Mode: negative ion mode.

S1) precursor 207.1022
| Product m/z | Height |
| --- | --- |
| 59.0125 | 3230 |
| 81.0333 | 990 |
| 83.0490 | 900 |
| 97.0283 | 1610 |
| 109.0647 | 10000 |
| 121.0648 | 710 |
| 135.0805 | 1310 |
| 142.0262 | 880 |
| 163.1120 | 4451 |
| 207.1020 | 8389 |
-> Neutral losses: CO2 to 163.1120. Collision energy 27.5.

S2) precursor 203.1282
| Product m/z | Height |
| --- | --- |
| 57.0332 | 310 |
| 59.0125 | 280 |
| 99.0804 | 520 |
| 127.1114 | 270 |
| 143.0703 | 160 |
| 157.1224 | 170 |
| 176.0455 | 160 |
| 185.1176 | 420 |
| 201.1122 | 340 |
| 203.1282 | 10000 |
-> Neutral losses: H2O to 185.1176, CH2O2 to 157.1224. Collision energy 27.5.

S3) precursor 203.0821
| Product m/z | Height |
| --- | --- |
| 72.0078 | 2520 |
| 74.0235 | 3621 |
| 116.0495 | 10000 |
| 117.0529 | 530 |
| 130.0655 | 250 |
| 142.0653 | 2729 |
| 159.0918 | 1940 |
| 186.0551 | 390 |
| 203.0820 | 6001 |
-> Tentative composition C11H11N2O2-. This spectrum alone may not be enough to confirm it. Collision energy 27.5.

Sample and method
Organism listed for the study: Cucurbita moschata
MS platform: Q Exactive
Dataset: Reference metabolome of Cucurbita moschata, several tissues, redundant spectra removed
